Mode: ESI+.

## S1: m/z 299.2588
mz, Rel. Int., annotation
83.085, 67, C6H11+
95.087, 102, C7H11+
98.056, 72, 
109.101, 72, C8H13+
121.057, 77, 
149.136, 105, 
163.146, 110, 
177.167, 70, 
219.212, 90, C16H27+
220.213, 95, 
237.222, 999, C16H29O+
238.225, 120, 
264.240, 83, 
283.270, 135, 
Tentative composition C18H35O3+. Confidence 0.84. RT = 439 s

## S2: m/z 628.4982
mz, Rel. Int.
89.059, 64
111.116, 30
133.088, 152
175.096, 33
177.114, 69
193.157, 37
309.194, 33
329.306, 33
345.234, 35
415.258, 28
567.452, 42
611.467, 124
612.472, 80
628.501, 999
Tentative composition C32H70NO10+. RT = 440 s

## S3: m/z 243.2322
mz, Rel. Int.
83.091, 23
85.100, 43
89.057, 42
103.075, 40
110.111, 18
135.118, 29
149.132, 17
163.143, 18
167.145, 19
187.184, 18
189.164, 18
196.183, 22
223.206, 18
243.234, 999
Fragments with one fitting formula: 85.100 C6H13+. RT = 440 s

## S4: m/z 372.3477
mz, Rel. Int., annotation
88.076, 90, C4H10NO+
106.087, 796, C4H12NO2+
107.090, 32, 
111.117, 21, 
157.083, 19, 
177.123, 20, 
177.161, 20, 
203.174, 20, 
311.297, 203, 
312.303, 34, 
314.272, 26, 
354.342, 39, 
355.345, 31, 
372.347, 999, precursor
Likely formula C22H45NO3 ([M+H]+, ion C22H46NO3+). Class: Fatty Acyls. This scan alone may not settle the call. Confidence 0.77. RT = 441 s.
Ranked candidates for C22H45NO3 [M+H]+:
N,N-bis(2-hydroxyethyl)octadecanamide, CCCCCCCCCCCCCCCCCC(=O)N(CCO)CCO: 0.39
not listed: 0.61

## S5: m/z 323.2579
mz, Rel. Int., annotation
91.055, 39, 
95.051, 34, 
107.087, 40, 
125.099, 45, 
179.140, 47, 
179.177, 34, 
203.146, 34, 
217.146, 134, 
221.152, 39, 
259.195, 35, 
277.216, 999, C18H29O2+
278.221, 209, 
321.243, 76, 
323.257, 370, precursor
Likely formula C20H34O3 ([M+H]+, ion C20H35O3+). Class: Fatty Acyls. Confidence 0.83. RT = 441 s

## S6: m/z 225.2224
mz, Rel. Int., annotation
81.073, 298, 
83.085, 164, C6H11+
85.065, 324, C5H9O+
85.100, 661, C6H13+
95.086, 999, C7H11+
97.104, 718, 
99.115, 229, 
109.099, 314, 
111.120, 160, 
123.117, 157, C9H15+
151.146, 197, 
156.979, 197, 
184.983, 98, 
208.207, 160, 
Likely formula C15H30O2 ([M+H-H2O]+, ion C15H29O+). This scan alone may not settle the call. Confidence 0.73. RT = 442 s.
Ranked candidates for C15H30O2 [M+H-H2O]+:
Pentadecanoic acid, CCCCCCCCCCCCCCC(=O)O: 0.13
not listed: 0.87

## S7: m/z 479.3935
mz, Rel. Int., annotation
89.060, 138, 
133.087, 568, 
177.114, 264, 
185.189, 67, C12H25O+
195.128, 63, 
221.138, 89, 
241.255, 89, 
283.174, 567, C12H27O7+
285.280, 291, C18H37O2+
329.300, 80, 
347.315, 57, C20H43O4+
435.363, 133, 
477.358, 74, 
479.395, 999, precursor
Likely formula C26H54O7 ([M+H]+, ion C26H55O7+). Confidence 0.83. RT = 444 s.
Ranked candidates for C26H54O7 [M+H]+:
3,6,9,12,15,18-Hexaoxadotriacontan-1-ol, CCCCCCCCCCCCCCOCCOCCOCCOCCOCCOCCO: 0.38
CCCCCCCCCCCCCCC(O)COCCOCCOCCOCCOCCO: 0.07
CC(C)(C)OCCCCCCCCCCCCOCCOCCOCCOCCOCCO: 0.05
CCCCCCCCCCOCCOCCOCCOCCOCCOCCCCCCO: 0.05
CCCCCCCOCCOCCOCCOCCOCCOCCOCCCCCCC: 0.03
not listed: 0.42

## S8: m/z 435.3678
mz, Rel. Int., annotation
89.057, 55, 
111.121, 52, 
133.087, 133, 
142.167, 58, 
149.060, 52, 
177.116, 295, 
187.146, 75, 
197.228, 54, 
225.161, 63, 
229.179, 60, C13H25O3+
239.150, 671, C10H23O6+
285.283, 66, 
433.327, 85, 
435.369, 999, precursor
Likely formula C24H50O6 ([M+H]+, ion C24H51O6+). Confidence 0.75. RT = 445 s.
Ranked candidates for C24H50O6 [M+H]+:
CCCCCCCCCCCCCCOCCOCCOCCOCCOCCO: 0.38
CCCCCCCCOCCOCCOCCOCCOCCOCCCCCC: 0.03
not listed: 0.59

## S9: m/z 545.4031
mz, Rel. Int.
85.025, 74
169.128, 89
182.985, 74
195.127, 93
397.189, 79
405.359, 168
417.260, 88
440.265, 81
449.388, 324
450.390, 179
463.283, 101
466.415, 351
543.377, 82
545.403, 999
Tentative composition C28H58NaO8+. This ion alone may not settle the call. RT = 445 s

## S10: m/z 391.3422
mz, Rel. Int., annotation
89.060, 155, 
107.072, 51, 
133.089, 174, 
135.104, 30, 
149.021, 35, 
163.150, 34, 
177.112, 191, 
178.112, 36, 
195.123, 757, C8H19O5+
196.125, 67, 
285.282, 43, 
329.296, 30, 
347.311, 38, 
391.343, 999, precursor
Likely formula C22H46O5 ([M+H]+, ion C22H47O5+). Class: Organooxygen compounds. This scan alone may not settle the call. Confidence 0.89. RT = 446 s.
Ranked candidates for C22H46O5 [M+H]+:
2-[2-[2-(2-tetradecoxyethoxy)ethoxy]ethoxy]ethanol, CCCCCCCCCCCCCCOCCOCCOCCOCCO: 0.47
not listed: 0.53

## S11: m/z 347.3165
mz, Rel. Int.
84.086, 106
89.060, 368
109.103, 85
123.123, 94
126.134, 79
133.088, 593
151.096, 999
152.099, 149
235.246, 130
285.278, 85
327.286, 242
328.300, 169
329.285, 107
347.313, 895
Ion formula C20H43O4+; adduct and structure open. This scan alone may not settle the call. RT = 446 s

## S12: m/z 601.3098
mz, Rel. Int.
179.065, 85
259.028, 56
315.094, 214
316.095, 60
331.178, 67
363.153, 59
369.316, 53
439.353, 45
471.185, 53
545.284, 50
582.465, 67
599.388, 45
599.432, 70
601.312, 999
Ion formula C28H51NaO10P+; adduct and structure open. This scan alone may not settle the call. RT = 453 s

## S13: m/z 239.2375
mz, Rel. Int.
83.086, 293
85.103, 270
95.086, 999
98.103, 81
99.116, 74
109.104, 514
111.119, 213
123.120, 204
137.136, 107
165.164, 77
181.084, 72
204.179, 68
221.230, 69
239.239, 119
Ion formula C16H31O+; adduct and structure open. This scan alone may not settle the call. RT = 461 s

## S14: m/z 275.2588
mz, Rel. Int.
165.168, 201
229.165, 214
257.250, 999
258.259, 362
Tentative composition C16H35O3+. This scan alone may not settle the call. RT = 462 s

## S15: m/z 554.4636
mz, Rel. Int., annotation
89.059, 88, 
127.147, 70, C9H19+
133.086, 212, 
177.111, 209, 
224.063, 41, 
327.203, 55, C14H31O8+
333.189, 49, 
343.324, 140, 
355.063, 87, 
371.107, 57, 
537.440, 490, C29H61O8+
538.437, 96, 
548.892, 52, 
554.461, 999, precursor
Tentatively CCCCCCCCCCCCCCCOCCOCCOCCOCCOCCOCCOCCO or a related isomer (C29H60O8, [M+NH4]+). Class: Organooxygen compounds. Confidence 0.60. RT = 462 s.
Ranked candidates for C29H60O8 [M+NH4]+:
CCCCCCCCCCCCCCCOCCOCCOCCOCCOCCOCCOCCO: 0.60
not listed: 0.40

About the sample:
Organism or sample type: Homo sapiens
Acquired on: maXis
Preparation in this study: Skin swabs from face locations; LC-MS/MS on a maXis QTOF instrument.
Time: day 1, 0 hours after first use
Material: facial skin swab
Treatment: Colgate facial cleanser
Project: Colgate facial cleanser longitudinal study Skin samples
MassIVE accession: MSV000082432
